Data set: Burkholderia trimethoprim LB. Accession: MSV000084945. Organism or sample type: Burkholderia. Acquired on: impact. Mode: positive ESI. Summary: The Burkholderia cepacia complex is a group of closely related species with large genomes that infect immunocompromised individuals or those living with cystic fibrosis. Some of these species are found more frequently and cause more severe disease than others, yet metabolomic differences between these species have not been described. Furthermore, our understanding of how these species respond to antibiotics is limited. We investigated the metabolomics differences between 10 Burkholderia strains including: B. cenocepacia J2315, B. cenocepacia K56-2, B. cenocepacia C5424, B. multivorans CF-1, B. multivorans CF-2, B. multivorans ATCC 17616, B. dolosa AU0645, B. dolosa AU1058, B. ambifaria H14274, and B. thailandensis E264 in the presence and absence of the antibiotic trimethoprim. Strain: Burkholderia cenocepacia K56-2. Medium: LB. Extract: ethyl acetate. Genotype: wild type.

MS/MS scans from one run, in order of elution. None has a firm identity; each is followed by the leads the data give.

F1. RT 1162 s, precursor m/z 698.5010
[698.499] 278 <C42H68NO7+ precursor>
[654.444] 60
[653.440] 112 <C40H61O7+ loss of C2H7N>
[135.081] 63 <C9H11O+>
[129.054] 63 <C6H9O3+>
[120.089] 98
[119.086] 999 <C9H11+>
[111.044] 58 <C6H7O2+>
What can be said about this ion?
Best ion formula, uncertain: C42H68NO7+. This scan alone may not settle the call.
Structure candidates for C42H64O7 [M+NH4]+, most likely first: CCCCCCCCCCCCCCCCCC(=O)OCC(O)C1OC(c2ccc(C)c(C)c2)OC2COC(c3ccc(C)c(C)c3)OC21: 0.21 | other: 0.79

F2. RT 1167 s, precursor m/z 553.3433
[553.341] 999 <C32H51NaO4P+ precursor>
[498.282] 43
[497.279] 180 <C28H43NaO4P+ loss of C4H8>
[442.223] 28 <C24H36NaO4P+•>
[441.217] 123 <C24H35NaO4P+>
[123.117] 18 <C9H15+>
Identity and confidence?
Likely formula C32H51O4P ([M+Na]+, ion C32H51NaO4P+). Another ion of the same compound would help confirm this.

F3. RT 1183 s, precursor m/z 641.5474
[641.546] 550 <C37H73N2O6+ precursor>
[369.311] 39
[353.288] 30
[352.285] 149 <C21H38NO3+>
[351.300] 61 <C21H39N2O2+>
[333.290] 49 <C21H37N2O+>
[237.222] 35
[159.076] 48 <C6H11N2O3+>
[133.097] 83 <C5H13N2O2+>
[116.089] 56
[116.070] 257 <C5H10NO2+>
[115.086] 999 <C5H11N2O+>
[114.055] 17
[113.071] 21
[97.101] 20
[97.076] 19
[83.086] 18
[70.065] 223 <C4H8N+>
Identity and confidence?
Likely formula C37H72N2O6 ([M+H]+, ion C37H73N2O6+).

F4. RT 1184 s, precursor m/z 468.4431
[468.438] 76 <C29H58NO3+ precursor>
[230.211] 476 <C13H28NO2+>
[213.205] 102
[212.201] 999 <C13H26NO+>
[156.139] 54 <C9H18NO+>
[144.139] 169 <C8H18NO+>
[127.111] 286 <C8H15O+>
[104.107] 107 <C5H14NO+>
[86.096] 114 <C5H12N+>
Best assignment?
[M+H]+ of C29H57NO3; a weak lead is 2-(hexadecanoylamino)ethyl undecanoate, CCCCCCCCCCCCCCCC(=O)NCCOC(=O)CCCCCCCCCC or something close to it.

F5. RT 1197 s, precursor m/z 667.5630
[667.561] 527 <C39H75N2O6+ precursor>
[665.583] 67
[369.311] 53 <C21H41N2O3+>
[353.288] 35
[352.285] 165 <C21H38NO3+>
[351.300] 76 <C21H39N2O2+>
[333.290] 59 <C21H37N2O+>
[237.222] 43 <C16H29O+>
[159.076] 56 <C6H11N2O3+>
[141.066] 23
[133.097] 86 <C5H13N2O2+>
[116.088] 60
[116.070] 250 <C5H10NO2+>
[115.086] 999 <C5H11N2O+>
[113.071] 25
[97.075] 20
[83.085] 18
[70.065] 232 <C4H8N+>
Identity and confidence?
Likely formula C39H74N2O6 ([M+H]+, ion C39H75N2O6+).
Structure candidates for C39H74N2O6 [M+H]+, most likely first: CCCCCCC=CCCCCCCCC(O)CC(=O)OC(CCCCCCCCCCCCC)CC(=O)NC(CCCN)C(=O)O (in silico): 0.11 | other: 0.89

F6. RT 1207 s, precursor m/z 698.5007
[696.595] 56
[695.589] 36
[683.476] 22
[682.475] 113
[681.472] 226 <C42H65O7+ loss of NH3>
[135.081] 38
[133.065] 20
[130.085] 29
[129.102] 36
[129.054] 28
[120.089] 79
[119.085] 999 <C9H11+>
[116.070] 41
[115.086] 186
[111.043] 28
[91.054] 34
[84.081] 56
[70.065] 37
Annotation?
Likely formula C42H64O7 ([M+NH4]+, ion C42H68NO7+).
Structure candidates for C42H64O7 [M+NH4]+, most likely first: CCCCCCCCCCCCCCCCCC(=O)OCC(O)C1OC(c2ccc(C)c(C)c2)OC2COC(c3ccc(C)c(C)c3)OC21: 0.33 | other: 0.67

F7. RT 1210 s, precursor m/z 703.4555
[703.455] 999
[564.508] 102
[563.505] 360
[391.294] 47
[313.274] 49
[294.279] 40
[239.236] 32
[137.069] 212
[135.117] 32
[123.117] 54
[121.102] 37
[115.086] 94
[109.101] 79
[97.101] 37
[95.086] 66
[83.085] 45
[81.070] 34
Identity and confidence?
Best ion formula, uncertain: C42H64NaO7+. This scan alone may not settle the call.

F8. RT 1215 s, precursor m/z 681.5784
[681.577] 740 <C40H77N2O6+ precursor>
[370.312] 28
[369.311] 99 <C21H41N2O3+>
[353.287] 62
[352.285] 273 <C21H38NO3+>
[351.301] 141 <C21H39N2O2+>
[333.290] 85 <C21H37N2O+>
[305.295] 25
[237.221] 57 <C16H29O+>
[159.076] 75 <C6H11N2O3+>
[141.066] 28
[133.097] 109 <C5H13N2O2+>
[116.088] 75
[116.070] 286 <C5H10NO2+>
[115.086] 999 <C5H11N2O+>
[113.071] 27
[97.076] 23
[70.065] 259 <C4H8N+>
What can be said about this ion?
[M+H]+ of C40H76N2O6; a weak lead is CCCCCCCCCCCCCC(CC(=O)NC(CCCN)C(=O)O)OC(=O)CC(O)CCCCCCCC1CC1CCCCCC or something close to it.
Structure candidates for C40H76N2O6 [M+H]+, most likely first: CCCCCCCCCCCCCC(CC(=O)NC(CCCN)C(=O)O)OC(=O)C(O)CCCCCCCCC1CC1CCCCCC: 0.30 | CCCCCCCCCCCCCC(CC(=O)NC(CCCN)C(=O)O)OC(=O)CC(O)CCCCCCCC1CC1CCCCCC: 0.30 | other: 0.40

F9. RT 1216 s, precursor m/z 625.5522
[625.551] 745 <C37H73N2O5+ precursor>
[369.311] 46 <C21H41N2O3+>
[353.288] 27
[352.284] 110 <C21H38NO3+>
[351.301] 72 <C21H39N2O2+>
[333.290] 40 <C21H37N2O+>
[237.221] 41 <C16H29O+>
[159.076] 33
[141.066] 28
[133.097] 79 <C5H13N2O2+>
[121.101] 21
[116.089] 45
[116.070] 215 <C5H10NO2+>
[115.086] 999 <C5H11N2O+>
[97.075] 20
[95.085] 22
[83.085] 21
[70.065] 245 <C4H8N+>
Which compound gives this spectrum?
[M+H]+ of C37H72N2O5; a weak lead is CCCCCCCCCCCCCCCC(=O)OC(CCCCCCCCCCCCC)CC(=O)NC(CCCN)C(=O)O or something close to it. Likely class: Carboxylic acids and derivatives.
Structure candidates for C37H72N2O5 [M+H]+, most likely first: CCCCCCCCCCCCCCCC(=O)OC(CCCCCCCCCCCCC)CC(=O)NC(CCCN)C(=O)O: 0.42 | CCCCCCCCCCCCCCCC(=O)OC(CCCCCCCC)CCCCCCC(=O)NC(CCCN)C(=O)O: 0.04 | other: 0.54

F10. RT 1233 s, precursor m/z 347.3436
[347.342] 999 <C23H43N2+ precursor>
[136.099] 36
[124.094] 33
[123.091] 363 <C7H11N2+>
[122.085] 39 <C7H10N2+•>
Which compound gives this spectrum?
Likely 1-hexadecyl-N,N-dimethylpyridin-1-ium-4-amine, CCCCCCCCCCCCCCCC[n+]1ccc(N(C)C)cc1 or a close isomer (C23H43N2, [M]+).
Structure candidates for C23H43N2 [M]+, most likely first: 1-hexadecyl-N,N-dimethylpyridin-1-ium-4-amine, CCCCCCCCCCCCCCCC[n+]1ccc(N(C)C)cc1: 0.70 | other: 0.30

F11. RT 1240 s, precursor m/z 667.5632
[667.561] 448 <C39H75N2O6+ precursor>
[665.581] 65
[369.311] 48 <C21H41N2O3+>
[353.289] 34
[352.285] 137 <C21H38NO3+>
[351.300] 58 <C21H39N2O2+>
[333.290] 41 <C21H37N2O+>
[237.221] 41 <C16H29O+>
[159.076] 45 <C6H11N2O3+>
[141.066] 22
[133.097] 82 <C5H13N2O2+>
[116.089] 56
[116.070] 240 <C5H10NO2+>
[115.086] 999 <C5H11N2O+>
[113.070] 24
[97.101] 19
[97.075] 18
[70.065] 222 <C4H8N+>
Best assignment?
Likely formula C39H74N2O6 ([M+H]+, ion C39H75N2O6+).
Structure candidates for C39H74N2O6 [M+H]+, most likely first: CCCCCCC=CCCCCCCCC(O)CC(=O)OC(CCCCCCCCCCCCC)CC(=O)NC(CCCN)C(=O)O (in silico): 0.11 | other: 0.89

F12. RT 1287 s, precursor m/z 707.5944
[707.592] 334 <C42H79N2O6+ precursor>
[705.611] 224
[564.504] 42
[378.302] 94
[377.315] 44 <C23H41N2O2+>
[159.076] 43 <C6H11N2O3+>
[141.066] 26
[133.097] 87 <C5H13N2O2+>
[116.090] 77
[116.070] 198 <C5H10NO2+>
[115.086] 999 <C5H11N2O+>
[109.101] 40 <C8H13+>
[95.086] 41 <C7H11+>
[83.086] 28
[70.065] 170 <C4H8N+>
What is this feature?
Likely formula C42H78N2O6 ([M+H]+, ion C42H79N2O6+). Likely class: Carboxylic acids and derivatives.

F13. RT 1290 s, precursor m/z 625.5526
[625.552] 858 <C37H73N2O5+ precursor>
[370.310] 20
[369.312] 61 <C21H41N2O3+>
[353.289] 27
[352.286] 130
[351.302] 77
[333.291] 47
[237.222] 48 <C16H29O+>
[159.077] 37
[141.066] 31
[133.098] 70 <C5H13N2O2+>
[116.089] 50
[116.071] 215 <C5H10NO2+>
[115.087] 999 <C5H11N2O+>
[113.071] 19
[97.101] 24
[83.086] 24
[70.065] 237 <C4H8N+>
Which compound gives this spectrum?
[M+H]+ of C37H72N2O5; a weak lead is CCCCCCCCCCCCCCCC(=O)OC(CCCCCCCCCCCCC)CC(=O)NC(CCCN)C(=O)O or something close to it.
Structure candidates for C37H72N2O5 [M+H]+, most likely first: CCCCCCCCCCCCCCCC(=O)OC(CCCCCCCCCCCCC)CC(=O)NC(CCCN)C(=O)O: 0.42 | CCCCCCCCCCCCCCCC(=O)OC(CCCCCCCC)CCCCCCC(=O)NC(CCCN)C(=O)O: 0.04 | other: 0.54

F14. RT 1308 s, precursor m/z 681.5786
[681.578] 713 <C40H77N2O6+ precursor>
[370.315] 18
[369.312] 69 <C21H41N2O3+>
[353.290] 43
[352.286] 190 <C24H36N2+•>
[351.302] 95
[333.291] 61
[237.222] 42
[159.077] 50 <C6H11N2O3+>
[141.066] 20
[133.097] 72 <C5H13N2O2+>
[116.089] 54
[116.071] 222 <C5H10NO2+>
[115.087] 999 <C5H11N2O+>
[114.055] 17
[113.071] 20
[97.076] 18
[70.065] 176 <C4H8N+>
What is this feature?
[M+H]+ of C40H76N2O6; a weak lead is CCCCCCCCCCCCCC(CC(=O)NC(CCCN)C(=O)O)OC(=O)CC(O)CCCCCCCC1CC1CCCCCC or something close to it.
Structure candidates for C40H76N2O6 [M+H]+, most likely first: CCCCCCCCCCCCCC(CC(=O)NC(CCCN)C(=O)O)OC(=O)C(O)CCCCCCCCC1CC1CCCCCC: 0.30 | CCCCCCCCCCCCCC(CC(=O)NC(CCCN)C(=O)O)OC(=O)CC(O)CCCCCCCC1CC1CCCCCC: 0.30 | other: 0.40

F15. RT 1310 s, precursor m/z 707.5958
[707.592] 416 <C42H79N2O6+ precursor>
[705.613] 243
[564.508] 67
[378.300] 59 <C23H40NO3+>
[377.316] 43 <C23H41N2O2+>
[159.076] 61 <C6H11N2O3+>
[133.098] 83
[123.117] 41 <C9H15+>
[116.089] 67
[116.070] 219 <C5H10NO2+>
[115.086] 999 <C5H11N2O+>
[109.100] 36
[70.065] 185 <C4H8N+>
Identity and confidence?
Likely formula C42H78N2O6 ([M+H]+, ion C42H79N2O6+).

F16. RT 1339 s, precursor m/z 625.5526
[625.550] 826 <C37H73N2O5+ precursor>
[607.539] 18
[369.311] 48 <C21H41N2O3+>
[353.289] 26
[352.285] 134 <C21H38NO3+>
[351.300] 75 <C21H39N2O2+>
[333.290] 50 <C21H37N2O+>
[237.221] 40 <C16H29O+>
[159.076] 38
[141.066] 26
[133.097] 69 <C5H13N2O2+>
[116.089] 50
[116.070] 208 <C5H10NO2+>
[115.086] 999 <C5H11N2O+>
[97.101] 21
[97.076] 19
[83.086] 27
[70.065] 253 <C4H8N+>
Best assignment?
[M+H]+ of C37H72N2O5; a weak lead is CCCCCCCCCCCCCCCC(=O)OC(CCCCCCCCCCCCC)CC(=O)NC(CCCN)C(=O)O or something close to it.
Structure candidates for C37H72N2O5 [M+H]+, most likely first: CCCCCCCCCCCCCCCC(=O)OC(CCCCCCCCCCCCC)CC(=O)NC(CCCN)C(=O)O: 0.42 | CCCCCCCCCCCCCCCC(=O)OC(CCCCCCCC)CCCCCCC(=O)NC(CCCN)C(=O)O: 0.04 | other: 0.54

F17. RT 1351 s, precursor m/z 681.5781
[681.577] 534 <C40H77N2O6+ precursor>
[663.454] 26
[495.266] 31
[370.312] 21
[369.312] 70 <C21H41N2O3+>
[353.289] 46
[352.286] 193 <C24H36N2+•>
[351.301] 97 <C21H39N2O2+>
[333.291] 62 <C21H37N2O+>
[237.222] 42 <C16H29O+>
[159.077] 51 <C6H11N2O3+>
[141.066] 21
[133.097] 82 <C5H13N2O2+>
[116.089] 58
[116.071] 237 <C5H10NO2+>
[115.087] 999 <C5H11N2O+>
[113.071] 21
[70.065] 210 <C4H8N+>
Identity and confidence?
[M+H]+ of C40H76N2O6; a weak lead is CCCCCCCCCCCCCC(CC(=O)NC(CCCN)C(=O)O)OC(=O)CC(O)CCCCCCCC1CC1CCCCCC or something close to it.
Structure candidates for C40H76N2O6 [M+H]+, most likely first: CCCCCCCCCCCCCC(CC(=O)NC(CCCN)C(=O)O)OC(=O)C(O)CCCCCCCCC1CC1CCCCCC: 0.30 | CCCCCCCCCCCCCC(CC(=O)NC(CCCN)C(=O)O)OC(=O)CC(O)CCCCCCCC1CC1CCCCCC: 0.30 | other: 0.40

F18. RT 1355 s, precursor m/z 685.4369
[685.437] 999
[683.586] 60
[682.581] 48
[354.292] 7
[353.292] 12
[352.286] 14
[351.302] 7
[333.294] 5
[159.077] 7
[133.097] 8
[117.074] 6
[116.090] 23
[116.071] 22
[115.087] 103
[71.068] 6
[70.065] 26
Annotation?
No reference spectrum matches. No confident formula. Low-mass fragments fit 133.097 C5H13N2O2+, 116.071 C5H10NO2+, 115.087 C5H11N2O+, 70.065 C4H8N+.

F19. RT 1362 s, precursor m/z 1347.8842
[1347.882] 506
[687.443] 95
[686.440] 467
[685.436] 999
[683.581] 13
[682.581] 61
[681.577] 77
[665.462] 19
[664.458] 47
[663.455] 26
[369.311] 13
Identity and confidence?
The ion is C84H126NaO8P2+. Another ion of the same compound would help confirm this. Much of the strong signal is not assigned to this ion.

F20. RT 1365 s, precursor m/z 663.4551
[663.453] 699 <C42H64O4P+ precursor>
[608.393] 62
[607.391] 162 <C38H56O4P+ loss of C4H8>
[552.331] 43
[551.329] 159 <C34H48O4P+>
[524.475] 46
[523.471] 140
[497.273] 40
[496.269] 312
[495.266] 999 <C30H40O4P+>
[441.208] 25
[440.208] 180
[439.203] 679 <C26H32O4P+>
[384.145] 41
[383.140] 210 <C22H24O4P+>
[327.077] 32
[307.110] 35
[95.085] 27
What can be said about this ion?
Likely Tris(2,4-di-tert-butylphenyl)phosphate, CC(C)(C)c1ccc(OP(=O)(Oc2ccc(C(C)(C)C)cc2C(C)(C)C)Oc2ccc(C(C)(C)C)cc2C(C)(C)C)c(C(C)(C)C)c1 (C42H63O4P, [M+H]+). Likely class: Organic phosphoric acids and derivatives.
Structure candidates for C42H63O4P [M+H]+, most likely first: Tris(2,4-di-tert-butylphenyl)phosphate, CC(C)(C)c1ccc(OP(=O)(Oc2ccc(C(C)(C)C)cc2C(C)(C)C)Oc2ccc(C(C)(C)C)cc2C(C)(C)C)c(C(C)(C)C)c1: 0.83 | other: 0.17
